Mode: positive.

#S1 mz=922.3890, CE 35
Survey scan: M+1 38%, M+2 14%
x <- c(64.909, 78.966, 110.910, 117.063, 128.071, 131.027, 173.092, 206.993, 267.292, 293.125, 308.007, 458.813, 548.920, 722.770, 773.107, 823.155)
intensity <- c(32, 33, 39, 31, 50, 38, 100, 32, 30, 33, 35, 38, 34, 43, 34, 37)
Likely (NAG)(anNAM)-AemA, CC(=O)NC1C(OC2C3COC(O3)C(NC(C)=O)C2OC(C)C(=O)NC(C)C(=O)NC(CCC(=O)NC(CCCC(N)C(=O)O)C(=O)NC(C)C(=O)O)C(=O)O)OC(CO)C(O)C1O or a close isomer (C37H59N7O20, [M+H]+). Much of the strong signal is not assigned to this ion. Observed at 5.4 min.

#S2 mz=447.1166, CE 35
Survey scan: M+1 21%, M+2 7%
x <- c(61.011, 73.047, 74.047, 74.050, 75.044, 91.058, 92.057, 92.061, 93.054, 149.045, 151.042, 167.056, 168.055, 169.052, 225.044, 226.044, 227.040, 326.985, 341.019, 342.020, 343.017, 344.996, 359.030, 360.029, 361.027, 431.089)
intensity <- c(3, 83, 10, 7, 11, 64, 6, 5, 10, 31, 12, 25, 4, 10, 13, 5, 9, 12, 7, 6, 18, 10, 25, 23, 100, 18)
Fragments with one fitting formula: 149.045 C5H9O5+, 75.044 C3H7O2+. Observed at 5.5 min.

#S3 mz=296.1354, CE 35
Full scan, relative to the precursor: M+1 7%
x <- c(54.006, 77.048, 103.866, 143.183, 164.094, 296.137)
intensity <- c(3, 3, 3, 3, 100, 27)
[M+H]+ of C12H17N5O4; a weak lead is N6,N6-Dimethyladenosine, CN(C)c1ncnc2c1ncn2C1OC(CO)C(O)C1O or something close to it. Observed at 5.7 min.
Chance of each structure for C12H17N5O4 [M+H]+: N6,N6-Dimethyladenosine, CN(C)c1ncnc2c1ncn2C1OC(CO)C(O)C1O (41%); n6-ethyladenosine, CCNc1ncnc2c1ncn2C1OC(CO)C(O)C1O (7%); CNc1nc(C)nc2c1ncn2C1OC(CO)C(O)C1O (4%); other (48%)
Assigned peaks: 296.137 precursor; 164.094 C7H10N5+ (C5H8O4 lost)

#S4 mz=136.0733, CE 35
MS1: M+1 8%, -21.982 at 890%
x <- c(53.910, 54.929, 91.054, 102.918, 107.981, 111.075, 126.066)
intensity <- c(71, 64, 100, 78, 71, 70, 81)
Ion formula C6H11NNaO+; adduct and structure open. Another ion of the same compound would help confirm this. Much of the strong signal is not assigned to this ion. Observed at 5.8 min.

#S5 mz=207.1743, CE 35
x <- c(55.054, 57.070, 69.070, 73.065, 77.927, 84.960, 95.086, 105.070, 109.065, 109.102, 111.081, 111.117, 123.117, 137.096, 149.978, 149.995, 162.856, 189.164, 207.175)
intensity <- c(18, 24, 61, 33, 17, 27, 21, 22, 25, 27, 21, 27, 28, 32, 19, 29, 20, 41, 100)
Ion C14H23O+, likely [M+H]+ of C14H22O; structure open. The spectrum may be mixed. Observed at 6.0 min.
Assigned peaks: 207.175 precursor; 189.164 C14H21+ (H2O lost); 137.096 C9H13O+ (C5H10 lost); 123.117 C9H15+ (C5H8O lost); 111.117 C8H15+ (C6H8O lost); 111.081 C7H11O+ (C7H12 lost); 109.102 C8H13+ (C6H10O lost); 109.065 C7H9O+ (C7H14 lost); 105.070 C8H9+ (C6H14O lost); 95.086 C7H11+ (C7H12O lost); 73.065 C4H9O+ (C10H14 lost); 69.070 C5H9+ (C9H14O lost); 57.070 C4H9+ (C10H14O lost); 55.054 C4H7+ (C10H16O lost)

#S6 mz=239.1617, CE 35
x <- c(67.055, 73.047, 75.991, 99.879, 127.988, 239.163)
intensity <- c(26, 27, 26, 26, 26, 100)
Reads as siloxane background ion. A better scan would help confirm this. The spectrum may be mixed. Observed at 6.0 min.

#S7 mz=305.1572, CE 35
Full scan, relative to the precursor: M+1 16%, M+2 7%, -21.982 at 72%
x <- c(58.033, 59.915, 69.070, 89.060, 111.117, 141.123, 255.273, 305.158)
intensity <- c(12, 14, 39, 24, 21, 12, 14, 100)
[M+Na]+ of C12H26O7, probably Hexaethylene glycol, OCCOCCOCCOCCOCCOCCO. Another ion of the same compound would help confirm this. Observed at 6.2 min.
Assigned peaks: 305.158 precursor; 111.117 C8H15+ (C4H11NaO7 lost); 89.060 C4H9O2+; 69.070 C5H9+

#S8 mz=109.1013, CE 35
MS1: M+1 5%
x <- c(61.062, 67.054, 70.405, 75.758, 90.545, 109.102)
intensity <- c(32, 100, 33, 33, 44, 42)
Ion formula C8H13+; adduct and structure open. A better scan would help confirm this. Much of the strong signal is not assigned to this ion. Observed at 6.3 min.

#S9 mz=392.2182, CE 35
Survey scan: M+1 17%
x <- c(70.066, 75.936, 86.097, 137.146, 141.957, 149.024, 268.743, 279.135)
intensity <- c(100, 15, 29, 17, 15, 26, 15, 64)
Ion C20H30N3O5+, likely [M+H]+ of C20H29N3O5; structure open. Observed at 6.9 min.
Chance of each structure for C20H29N3O5 [M+H]+: Ile-Pro-Tyr, CCC(C)C(N)C(=O)N1CCCC1C(=O)NC(Cc1ccc(O)cc1)C(=O)O (6%); Leu-Pro-Tyr, CC(C)CC(N)C(=O)N1CCCC1C(=O)NC(Cc1ccc(O)cc1)C(=O)O (6%); other (88%)
Assigned peaks: 279.135 C14H19N2O4+ (C6H11NO lost); 149.024 C8H5O3+; 86.097 C5H12N+; 70.066 C4H8N+

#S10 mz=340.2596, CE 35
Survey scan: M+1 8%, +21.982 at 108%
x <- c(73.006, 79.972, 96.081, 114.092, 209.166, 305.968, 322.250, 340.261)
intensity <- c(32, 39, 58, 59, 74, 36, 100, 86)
[M+H]+ of C18H33N3O3, probably O=C1CCCCCNC(=O)CCCCCNC(=O)CCCCCN1. Class: Lactams. Observed at 7.2 min.
Chance of each structure for C18H33N3O3 [M+H]+: O=C1CCCCCNC(=O)CCCCCNC(=O)CCCCCN1 (71%); other (29%)
Assigned peaks: 340.261 precursor; 322.250 C18H32N3O2+ (H2O lost); 209.166 C12H21N2O+ (C6H13NO2 lost); 114.092 C6H12NO+; 96.081 C6H10N+

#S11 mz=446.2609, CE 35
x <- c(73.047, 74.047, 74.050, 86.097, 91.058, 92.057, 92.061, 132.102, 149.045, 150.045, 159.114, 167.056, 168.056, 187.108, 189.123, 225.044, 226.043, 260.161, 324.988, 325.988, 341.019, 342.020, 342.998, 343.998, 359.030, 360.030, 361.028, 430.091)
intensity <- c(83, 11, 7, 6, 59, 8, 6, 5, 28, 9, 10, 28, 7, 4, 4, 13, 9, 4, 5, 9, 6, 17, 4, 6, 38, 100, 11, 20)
Tentative composition C19H36N5O7+. The call may need more than this one scan. Much of the strong signal is not assigned to this ion. The spectrum may be mixed. Observed at 7.3 min.

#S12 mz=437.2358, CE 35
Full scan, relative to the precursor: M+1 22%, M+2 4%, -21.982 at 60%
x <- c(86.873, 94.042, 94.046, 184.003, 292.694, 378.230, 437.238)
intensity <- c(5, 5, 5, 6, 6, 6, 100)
Ion formula C18H38NaO10+; adduct and structure open. Another ion of the same compound would help confirm this. Observed at 7.3 min.

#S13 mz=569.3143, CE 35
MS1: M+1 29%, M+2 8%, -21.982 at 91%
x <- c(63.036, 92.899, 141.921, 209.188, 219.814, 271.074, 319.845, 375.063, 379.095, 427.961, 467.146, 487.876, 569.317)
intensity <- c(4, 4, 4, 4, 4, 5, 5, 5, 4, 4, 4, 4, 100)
Ion formula C24H50NaO13+; adduct and structure open. Another ion of the same compound would help confirm this. Observed at 7.8 min.

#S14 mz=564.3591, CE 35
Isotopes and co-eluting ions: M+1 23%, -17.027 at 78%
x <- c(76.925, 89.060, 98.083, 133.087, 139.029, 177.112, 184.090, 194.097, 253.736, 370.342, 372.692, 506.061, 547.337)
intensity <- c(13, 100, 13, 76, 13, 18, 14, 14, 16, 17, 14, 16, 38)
[M+NH4]+ of C24H50O13, probably dodecaethylene glycol, OCCOCCOCCOCCOCCOCCOCCOCCOCCOCCOCCOCCO. Observed at 7.8 min.
Chance of each structure for C24H50O13 [M+NH4]+: dodecaethylene glycol, OCCOCCOCCOCCOCCOCCOCCOCCOCCOCCOCCOCCO (90%); other (10%)
Assigned peaks: 194.097 C14H12N+; 184.090 C13H12O+•; 177.112 C8H17O4+; 133.087 C6H13O3+; 89.060 C4H9O2+

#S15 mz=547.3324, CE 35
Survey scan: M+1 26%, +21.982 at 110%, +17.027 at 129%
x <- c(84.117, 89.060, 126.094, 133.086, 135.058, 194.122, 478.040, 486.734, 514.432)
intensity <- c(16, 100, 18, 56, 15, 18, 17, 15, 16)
[M+H]+ of C24H50O13, probably dodecaethylene glycol, OCCOCCOCCOCCOCCOCCOCCOCCOCCOCCOCCOCCO. Observed at 7.8 min.
Chance of each structure for C24H50O13 [M+H]+: dodecaethylene glycol, OCCOCCOCCOCCOCCOCCOCCOCCOCCOCCOCCOCCO (76%); OCCOCCOCCOCCOCCOCCCCOCCOCCOCCOCCOCCOO (3%); other (21%)
Assigned peaks: 133.086 C6H13O3+; 89.060 C4H9O2+

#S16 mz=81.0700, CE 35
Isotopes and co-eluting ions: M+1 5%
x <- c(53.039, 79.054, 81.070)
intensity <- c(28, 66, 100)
Ion formula C6H9+; adduct and structure open. May be an in-source fragment. Observed at 7.9 min.

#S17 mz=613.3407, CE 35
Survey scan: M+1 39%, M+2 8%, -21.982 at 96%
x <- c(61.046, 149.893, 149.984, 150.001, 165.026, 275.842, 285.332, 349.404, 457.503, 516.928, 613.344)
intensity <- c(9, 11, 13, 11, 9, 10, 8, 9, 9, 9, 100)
Ion formula C26H54NaO14+; adduct and structure open. Another ion of the same compound would help confirm this. Observed at 8.0 min.

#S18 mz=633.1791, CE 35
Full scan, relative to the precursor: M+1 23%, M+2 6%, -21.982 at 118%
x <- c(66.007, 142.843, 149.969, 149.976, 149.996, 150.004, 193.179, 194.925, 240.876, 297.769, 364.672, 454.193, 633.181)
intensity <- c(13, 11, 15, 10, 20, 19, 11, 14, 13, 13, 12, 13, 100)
Tentative composition C28H34NaO15+. A better scan would help confirm this. Observed at 8.0 min.

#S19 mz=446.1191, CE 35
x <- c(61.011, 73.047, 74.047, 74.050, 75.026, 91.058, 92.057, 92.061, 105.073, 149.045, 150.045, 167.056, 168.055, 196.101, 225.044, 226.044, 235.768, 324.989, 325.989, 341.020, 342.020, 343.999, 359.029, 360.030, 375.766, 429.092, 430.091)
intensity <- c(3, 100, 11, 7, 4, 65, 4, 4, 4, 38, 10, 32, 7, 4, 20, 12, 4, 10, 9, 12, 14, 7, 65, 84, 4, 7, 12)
Reads as siloxane background ion. Observed at 8.6 min.

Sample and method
Organism or sample type: Vibrio cholerae
Instrument: Thermo Fusion Orbitrap
This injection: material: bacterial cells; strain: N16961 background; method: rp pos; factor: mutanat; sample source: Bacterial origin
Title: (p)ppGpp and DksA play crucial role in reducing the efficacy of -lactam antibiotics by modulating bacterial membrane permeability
